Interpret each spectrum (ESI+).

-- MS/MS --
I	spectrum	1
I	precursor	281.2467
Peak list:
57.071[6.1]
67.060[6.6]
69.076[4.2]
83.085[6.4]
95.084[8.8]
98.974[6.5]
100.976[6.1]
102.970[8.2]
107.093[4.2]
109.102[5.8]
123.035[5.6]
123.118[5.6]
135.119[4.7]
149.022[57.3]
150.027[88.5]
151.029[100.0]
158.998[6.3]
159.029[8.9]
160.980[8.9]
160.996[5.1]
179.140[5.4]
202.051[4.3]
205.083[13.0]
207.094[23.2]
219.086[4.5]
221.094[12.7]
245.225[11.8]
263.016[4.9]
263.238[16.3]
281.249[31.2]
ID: Ion formula probably C18H33O2+. This scan alone may not settle the call. Much of the strong signal is not assigned to this ion. RT = 1.0 min

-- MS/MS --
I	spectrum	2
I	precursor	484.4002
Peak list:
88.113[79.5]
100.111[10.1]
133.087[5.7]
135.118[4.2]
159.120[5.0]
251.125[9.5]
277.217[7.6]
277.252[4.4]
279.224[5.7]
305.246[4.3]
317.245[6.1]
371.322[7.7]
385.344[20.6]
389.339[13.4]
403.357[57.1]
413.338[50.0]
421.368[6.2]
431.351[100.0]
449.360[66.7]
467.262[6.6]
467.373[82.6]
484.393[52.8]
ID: Mass differences fit NH3 to 467.373. Ranked ion formulas (unconfirmed): C28H54NO5+ (score 0.84, explains 45%). Under C28H54NO5+: fragment formulas: 467.373 C28H51O5+, 431.351 C28H47O3+, 421.368 C27H49O3+, 403.357 C27H47O2+, 277.252 C19H33O+, 135.118 C10H15+. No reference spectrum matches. RT = 1.0 min

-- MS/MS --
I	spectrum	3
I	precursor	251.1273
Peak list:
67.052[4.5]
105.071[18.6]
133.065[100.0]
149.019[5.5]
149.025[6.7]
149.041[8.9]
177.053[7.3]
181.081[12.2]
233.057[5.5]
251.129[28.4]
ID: Ion C14H19O4+, likely [M+H]+ of C14H18O4; structure open. This scan alone may not settle the call. (p = 0.87). RT = 1.0 min.
Chance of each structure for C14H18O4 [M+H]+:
  14% 2-methylpropanoyloxymethyl 4-ethylbenzoate, CCc1ccc(C(=O)OCOC(=O)C(C)C)cc1
  86% other
Peaks:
  105.071 C8H9+
  133.065 C9H9O+
  251.129 C14H19O4+ precursor

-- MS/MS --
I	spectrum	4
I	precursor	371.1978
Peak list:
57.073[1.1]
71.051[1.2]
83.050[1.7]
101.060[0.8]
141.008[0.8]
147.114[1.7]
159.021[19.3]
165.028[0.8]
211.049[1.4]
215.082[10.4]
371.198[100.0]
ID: Likely metal adduct ion. (p = 0.51). RT = 1.2 min

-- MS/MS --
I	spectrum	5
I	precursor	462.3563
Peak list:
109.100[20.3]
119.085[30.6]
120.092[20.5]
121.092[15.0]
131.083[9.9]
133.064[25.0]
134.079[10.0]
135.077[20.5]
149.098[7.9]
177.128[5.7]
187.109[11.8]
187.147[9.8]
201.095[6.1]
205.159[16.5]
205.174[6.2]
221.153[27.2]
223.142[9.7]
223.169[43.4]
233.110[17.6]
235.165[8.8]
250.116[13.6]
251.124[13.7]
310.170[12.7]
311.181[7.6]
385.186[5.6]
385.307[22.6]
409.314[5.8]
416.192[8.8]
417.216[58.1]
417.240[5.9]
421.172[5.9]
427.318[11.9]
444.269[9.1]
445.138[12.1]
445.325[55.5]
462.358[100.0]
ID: Ion formula probably C28H48NO4+. RT = 1.1 min

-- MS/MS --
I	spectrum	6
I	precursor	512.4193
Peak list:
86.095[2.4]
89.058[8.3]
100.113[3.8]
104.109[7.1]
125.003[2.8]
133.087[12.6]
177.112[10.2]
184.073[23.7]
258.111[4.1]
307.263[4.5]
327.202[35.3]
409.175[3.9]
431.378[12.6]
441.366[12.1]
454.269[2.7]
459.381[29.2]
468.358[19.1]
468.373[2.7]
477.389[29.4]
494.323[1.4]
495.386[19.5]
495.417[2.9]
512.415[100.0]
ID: Low-mass fragments fit 133.087 C6H13O3+, 100.113 C6H14N+. Possible markers: 133.087 (polyethylene glycol unit). No confident formula. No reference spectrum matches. RT = 1.1 min

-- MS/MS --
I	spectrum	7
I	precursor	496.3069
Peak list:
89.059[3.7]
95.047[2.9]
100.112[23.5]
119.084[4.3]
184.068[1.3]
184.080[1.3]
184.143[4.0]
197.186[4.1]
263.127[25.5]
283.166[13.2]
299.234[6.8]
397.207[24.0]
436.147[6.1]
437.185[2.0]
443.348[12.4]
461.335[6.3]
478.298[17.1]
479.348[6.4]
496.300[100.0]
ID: Mass differences fit H2O to 478.298. Low-mass fragments fit 100.112 C6H14N+, 89.059 C4H9O2+. No confident formula. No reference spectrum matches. RT = 1.0 min

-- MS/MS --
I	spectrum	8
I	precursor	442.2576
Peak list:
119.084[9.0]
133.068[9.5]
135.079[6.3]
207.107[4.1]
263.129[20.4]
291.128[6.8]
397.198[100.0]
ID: Ion formula probably C26H36NO5+. Another ion of the same compound would help confirm this. RT = 1.2 min

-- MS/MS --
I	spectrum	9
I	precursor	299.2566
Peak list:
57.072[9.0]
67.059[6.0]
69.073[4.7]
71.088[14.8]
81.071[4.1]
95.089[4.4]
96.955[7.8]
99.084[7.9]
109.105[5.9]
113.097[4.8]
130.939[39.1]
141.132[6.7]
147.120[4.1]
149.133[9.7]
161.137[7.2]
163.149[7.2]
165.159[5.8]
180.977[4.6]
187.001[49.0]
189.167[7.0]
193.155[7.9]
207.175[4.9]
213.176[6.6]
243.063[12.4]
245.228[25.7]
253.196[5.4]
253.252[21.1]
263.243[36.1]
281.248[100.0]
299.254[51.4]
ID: Mass differences fit CH2O2 to 253.252. No confident formula. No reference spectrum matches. RT = 1.0 min

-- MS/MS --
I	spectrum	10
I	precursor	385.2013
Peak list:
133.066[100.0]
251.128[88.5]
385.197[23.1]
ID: Ion C23H29O5+, likely [M+H]+ of C23H28O5; structure open. (p = 0.86). RT = 0.9 min.
Peaks:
  133.066 C9H9O+
  251.128 C14H19O4+

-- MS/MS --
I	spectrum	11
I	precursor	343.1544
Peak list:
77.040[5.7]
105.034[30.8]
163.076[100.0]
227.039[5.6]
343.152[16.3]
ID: [M+H]+ of C20H22O5; best candidate, uncertain: Di(propylene glycol) dibenzoate, CC(COCC(C)OC(=O)c1ccccc1)OC(=O)c1ccccc1. (p = 0.68). RT = 1.0 min.
Chance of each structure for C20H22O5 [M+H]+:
  68% Di(propylene glycol) dibenzoate, CC(COCC(C)OC(=O)c1ccccc1)OC(=O)c1ccccc1
  9% 2-(2-benzoyloxypropoxy)propyl benzoate, CC(COC(=O)c1ccccc1)OCC(C)OC(=O)c1ccccc1
  8% 3-(3-benzoyloxypropoxy)propyl benzoate, O=C(OCCCOCCCOC(=O)c1ccccc1)c1ccccc1
  8% 2-(1-benzoyloxypropan-2-yloxy)propyl benzoate, CC(COC(=O)c1ccccc1)OC(C)COC(=O)c1ccccc1
  7% other
Peaks:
  105.034 C7H5O+
  163.076 C10H11O2+
  343.152 C20H23O5+ precursor

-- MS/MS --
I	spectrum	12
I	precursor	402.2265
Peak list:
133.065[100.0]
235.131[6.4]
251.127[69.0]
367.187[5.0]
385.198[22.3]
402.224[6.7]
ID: Ion formula probably C23H32NO5+. (p = 0.67). RT = 1.0 min.
Peaks:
  133.065 C9H9O+
  251.127 C14H19O4+
  402.224 C23H32NO5+ precursor

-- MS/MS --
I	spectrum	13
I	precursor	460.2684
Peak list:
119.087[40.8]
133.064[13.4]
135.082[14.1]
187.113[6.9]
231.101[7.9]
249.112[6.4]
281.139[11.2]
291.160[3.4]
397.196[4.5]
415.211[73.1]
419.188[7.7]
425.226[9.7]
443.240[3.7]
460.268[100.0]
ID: Ion C26H38NO6+, likely [M+NH4]+ of C26H34O6; structure open. This scan alone may not settle the call. (p = 0.74). RT = 1.1 min.
Peaks:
  133.064 C9H9O+
  187.113 C13H15O+
  231.101 C14H15O3+
  249.112 C14H17O4+
  281.139 C15H21O5+
  291.160 C17H23O4+
  415.211 C24H31O6+
  460.268 C26H38NO6+ precursor

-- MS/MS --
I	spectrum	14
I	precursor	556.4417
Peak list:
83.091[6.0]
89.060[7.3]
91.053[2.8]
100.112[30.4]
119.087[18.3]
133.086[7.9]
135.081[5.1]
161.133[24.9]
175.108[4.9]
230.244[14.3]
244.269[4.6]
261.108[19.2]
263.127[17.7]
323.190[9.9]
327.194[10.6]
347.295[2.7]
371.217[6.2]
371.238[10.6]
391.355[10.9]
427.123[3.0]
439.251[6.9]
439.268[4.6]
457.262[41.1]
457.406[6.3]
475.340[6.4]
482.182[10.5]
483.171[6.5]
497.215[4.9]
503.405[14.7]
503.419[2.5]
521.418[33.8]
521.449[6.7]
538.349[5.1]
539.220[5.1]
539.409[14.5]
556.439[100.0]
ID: Ion formula C28H62NO9+; adduct and structure open. This scan alone may not settle the call. RT = 1.0 min

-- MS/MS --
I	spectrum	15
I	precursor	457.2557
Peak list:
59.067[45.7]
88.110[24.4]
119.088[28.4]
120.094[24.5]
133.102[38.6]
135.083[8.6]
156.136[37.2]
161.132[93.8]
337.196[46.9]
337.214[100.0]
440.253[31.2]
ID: Low-mass fragments fit 161.132 C12H17+, 133.102 C10H13+. No confident formula. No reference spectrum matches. RT = 1.0 min

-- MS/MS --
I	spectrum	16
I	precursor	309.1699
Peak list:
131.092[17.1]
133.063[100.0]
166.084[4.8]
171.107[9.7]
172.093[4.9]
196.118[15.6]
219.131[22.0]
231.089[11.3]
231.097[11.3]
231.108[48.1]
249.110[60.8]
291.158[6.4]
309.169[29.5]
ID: Ion formula probably C17H25O5+. This scan alone may not settle the call. RT = 1.2 min

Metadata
Run type: pooled QC
Method: positive mode
Dataset: Metabolomics Workbench ST000674 - GNPS - Bmal1-ethanol based diet and liver injury
MassIVE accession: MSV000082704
